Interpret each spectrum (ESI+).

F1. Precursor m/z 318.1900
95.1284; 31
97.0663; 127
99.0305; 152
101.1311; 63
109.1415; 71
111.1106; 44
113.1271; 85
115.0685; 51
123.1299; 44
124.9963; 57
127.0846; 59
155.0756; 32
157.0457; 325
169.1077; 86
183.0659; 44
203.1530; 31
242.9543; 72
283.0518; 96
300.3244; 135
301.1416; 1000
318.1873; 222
Composition C15H28NO6+; not identified further. This scan alone may not settle the call. Much of the strong signal is not assigned to this ion. Observed at 584 s.

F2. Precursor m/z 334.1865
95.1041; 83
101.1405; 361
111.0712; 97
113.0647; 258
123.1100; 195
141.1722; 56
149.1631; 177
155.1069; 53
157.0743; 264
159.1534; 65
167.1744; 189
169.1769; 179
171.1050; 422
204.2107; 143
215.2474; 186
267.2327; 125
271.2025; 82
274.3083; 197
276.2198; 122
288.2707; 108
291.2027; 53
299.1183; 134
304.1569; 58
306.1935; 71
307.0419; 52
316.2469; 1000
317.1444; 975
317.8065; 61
Best ion formula, uncertain: C15H28NO7+. This scan alone may not settle the call. Observed at 598 s.

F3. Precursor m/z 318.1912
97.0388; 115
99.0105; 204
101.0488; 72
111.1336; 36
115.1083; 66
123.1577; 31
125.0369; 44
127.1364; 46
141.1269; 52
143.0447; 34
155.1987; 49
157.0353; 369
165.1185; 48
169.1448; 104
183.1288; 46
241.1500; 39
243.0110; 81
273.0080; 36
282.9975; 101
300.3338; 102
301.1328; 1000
Composition C15H28NO6+; not identified further. This scan alone may not settle the call. Much of the strong signal is not assigned to this ion. Observed at 599 s.

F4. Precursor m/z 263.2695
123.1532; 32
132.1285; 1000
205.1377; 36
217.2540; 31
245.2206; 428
Best ion formula, uncertain: C14H35N2O2+. This scan alone may not settle the call. Much of the strong signal is not assigned to this ion. Observed at 593 s.

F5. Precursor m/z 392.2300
95.0858; 535 = C7H11+
97.0648; 866 = C6H9O+
99.0442; 1000 = C5H7O2+
101.0598; 340 = C5H9O2+
109.1012; 251 = C8H13+
113.0594; 749 = C6H9O2+
115.0757; 427 = C6H11O2+
123.0806; 267 = C8H11O+
123.1168; 245 = C9H15+
125.0604; 196 = C7H9O2+
131.0698; 284 = C6H11O3+
137.1324; 228 = C10H17+
142.0987; 187
149.0234; 401 = C8H5O3+
207.7693; 173
221.1038; 170
262.1675; 200
274.8394; 187
293.2462; 255
307.2628; 209
309.9687; 169
321.2860; 246
374.2581; 245
374.3051; 263
389.6731; 171
Best ion formula, uncertain: C18H34NO8+. This scan alone may not settle the call. Observed at 590 s.

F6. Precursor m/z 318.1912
95.0854; 78 = C7H11+
97.0646; 415 = C6H9O+
99.0440; 1000 = C5H7O2+
101.0595; 143 = C5H9O2+
109.0649; 61 = C7H9O+
109.1010; 35
111.0442; 44 = C6H7O2+
111.0805; 53 = C7H11O+
113.0598; 117 = C6H9O2+
115.0754; 352 = C6H11O2+
123.0811; 79 = C8H11O+
125.0605; 36
127.0760; 38
137.0959; 48 = C9H13O+
141.0913; 80 = C8H13O2+
157.0862; 432 = C8H13O3+
165.0904; 39
169.0863; 47 = C9H13O3+
203.0929; 34
318.1953; 45
Ion C15H28NO6+, likely [M+NH4]+ of C15H24O6; structure open. Observed at 598 s.
Possible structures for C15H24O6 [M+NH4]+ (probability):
- 11% CC=COC1C(C2COC(C)(C)O2)OC2OC(C)(C)OC21
- 89% something else

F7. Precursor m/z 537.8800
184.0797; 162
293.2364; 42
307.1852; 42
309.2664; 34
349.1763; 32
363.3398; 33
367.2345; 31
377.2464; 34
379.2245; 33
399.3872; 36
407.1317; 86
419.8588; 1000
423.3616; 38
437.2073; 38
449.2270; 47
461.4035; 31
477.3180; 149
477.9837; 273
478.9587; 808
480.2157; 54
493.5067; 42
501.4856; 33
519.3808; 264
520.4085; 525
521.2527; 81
Reads as inorganic or metal-containing ion. This scan alone may not settle the call. Observed at 581 s.

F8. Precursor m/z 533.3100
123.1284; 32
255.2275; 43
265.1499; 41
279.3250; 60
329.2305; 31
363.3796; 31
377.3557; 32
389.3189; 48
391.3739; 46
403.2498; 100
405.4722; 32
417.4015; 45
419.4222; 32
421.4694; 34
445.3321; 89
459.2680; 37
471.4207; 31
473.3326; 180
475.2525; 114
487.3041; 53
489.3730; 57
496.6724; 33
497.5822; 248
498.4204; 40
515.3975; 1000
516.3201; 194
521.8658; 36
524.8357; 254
Best ion formula, uncertain: C30H45O8+. This scan alone may not settle the call. Much of the strong signal is not assigned to this ion. Observed at 587 s.

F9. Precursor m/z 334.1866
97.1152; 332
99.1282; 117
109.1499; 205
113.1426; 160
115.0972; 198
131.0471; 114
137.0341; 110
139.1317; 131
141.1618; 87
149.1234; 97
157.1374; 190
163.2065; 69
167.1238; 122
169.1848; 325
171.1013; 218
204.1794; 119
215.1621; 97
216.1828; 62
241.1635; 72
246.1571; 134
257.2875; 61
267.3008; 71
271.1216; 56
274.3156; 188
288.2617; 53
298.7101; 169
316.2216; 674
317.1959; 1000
Best ion formula, uncertain: C15H28NO7+. This scan alone may not settle the call. Observed at 590 s.

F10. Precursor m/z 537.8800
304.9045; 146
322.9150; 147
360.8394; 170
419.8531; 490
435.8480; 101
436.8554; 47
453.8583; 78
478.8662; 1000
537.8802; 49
Reads as inorganic or metal-containing ion. Observed at 600 s.

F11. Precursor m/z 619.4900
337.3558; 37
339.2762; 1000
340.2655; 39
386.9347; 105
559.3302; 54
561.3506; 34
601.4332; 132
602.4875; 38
Best ion formula, uncertain: C36H68NaO6+. This scan alone may not settle the call. Observed at 582 s.

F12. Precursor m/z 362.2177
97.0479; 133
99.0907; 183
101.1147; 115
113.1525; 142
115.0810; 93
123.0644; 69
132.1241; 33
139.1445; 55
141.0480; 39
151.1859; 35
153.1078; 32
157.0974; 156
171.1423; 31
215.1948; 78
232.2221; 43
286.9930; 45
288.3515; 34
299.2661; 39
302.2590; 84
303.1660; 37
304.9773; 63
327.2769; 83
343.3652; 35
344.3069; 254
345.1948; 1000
Composition C17H32NO7+; not identified further. This scan alone may not settle the call. Observed at 597 s.

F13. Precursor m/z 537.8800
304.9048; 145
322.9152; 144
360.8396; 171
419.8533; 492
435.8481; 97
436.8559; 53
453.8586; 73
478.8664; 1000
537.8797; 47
Reads as inorganic or metal-containing ion. Observed at 591 s.

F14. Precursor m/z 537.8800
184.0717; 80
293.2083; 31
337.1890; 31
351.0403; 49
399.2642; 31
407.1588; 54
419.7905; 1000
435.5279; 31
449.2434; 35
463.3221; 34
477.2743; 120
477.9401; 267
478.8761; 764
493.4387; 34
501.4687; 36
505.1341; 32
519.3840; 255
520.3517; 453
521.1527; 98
Reads as inorganic or metal-containing ion. This scan alone may not settle the call. Observed at 592 s.

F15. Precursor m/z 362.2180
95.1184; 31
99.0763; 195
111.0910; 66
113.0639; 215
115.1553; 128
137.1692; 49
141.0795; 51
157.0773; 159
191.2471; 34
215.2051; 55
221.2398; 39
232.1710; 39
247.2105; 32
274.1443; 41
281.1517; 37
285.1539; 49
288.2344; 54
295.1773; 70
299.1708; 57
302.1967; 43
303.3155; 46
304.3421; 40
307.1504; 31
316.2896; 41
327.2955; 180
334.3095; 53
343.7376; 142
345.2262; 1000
Best ion formula, uncertain: C17H32NO7+. This scan alone may not settle the call. Observed at 589 s.

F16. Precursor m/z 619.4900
337.2356; 16 = C18H34NaO4+
339.2509; 316 = C18H36NaO4+
619.4911; 1000 = C36H68NaO6+ (precursor)
Best ion formula, uncertain: C36H68NaO6+. Observed at 582 s.

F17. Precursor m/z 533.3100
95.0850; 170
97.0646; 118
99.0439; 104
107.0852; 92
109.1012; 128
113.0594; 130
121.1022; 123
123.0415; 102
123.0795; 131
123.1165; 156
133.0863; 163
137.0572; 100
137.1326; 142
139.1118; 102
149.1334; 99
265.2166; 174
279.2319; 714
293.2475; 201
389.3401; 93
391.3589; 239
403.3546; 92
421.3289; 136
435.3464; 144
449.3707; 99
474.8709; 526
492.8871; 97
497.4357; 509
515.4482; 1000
Best ion formula, uncertain: C30H45O8+. This scan alone may not settle the call. Observed at 586 s.

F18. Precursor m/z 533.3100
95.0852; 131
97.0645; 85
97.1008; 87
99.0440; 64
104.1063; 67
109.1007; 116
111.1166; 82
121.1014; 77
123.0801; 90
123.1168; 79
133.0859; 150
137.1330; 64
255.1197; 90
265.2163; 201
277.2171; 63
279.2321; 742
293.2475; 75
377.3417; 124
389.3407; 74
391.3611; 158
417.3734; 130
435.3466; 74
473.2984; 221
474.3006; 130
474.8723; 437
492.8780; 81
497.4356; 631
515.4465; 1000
Best ion formula, uncertain: C28H46NaO8+. This scan alone may not settle the call. Observed at 601 s.

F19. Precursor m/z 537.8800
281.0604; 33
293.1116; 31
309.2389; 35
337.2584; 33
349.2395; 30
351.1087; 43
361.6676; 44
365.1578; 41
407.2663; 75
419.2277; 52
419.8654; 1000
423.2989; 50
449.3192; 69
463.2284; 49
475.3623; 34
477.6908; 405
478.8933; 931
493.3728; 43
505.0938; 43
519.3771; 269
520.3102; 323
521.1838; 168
Reads as inorganic or metal-containing ion. This scan alone may not settle the call. Observed at 600 s.

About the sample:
Sample origin: Homo sapiens
Instrument: LTQ Velos ETD
Study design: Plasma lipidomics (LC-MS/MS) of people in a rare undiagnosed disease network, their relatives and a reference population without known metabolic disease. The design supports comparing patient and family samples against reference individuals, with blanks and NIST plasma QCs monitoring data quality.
Method: LC-MS/MS lipidomics positive mode
Clinical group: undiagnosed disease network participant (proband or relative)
Material: blood plasma
Study: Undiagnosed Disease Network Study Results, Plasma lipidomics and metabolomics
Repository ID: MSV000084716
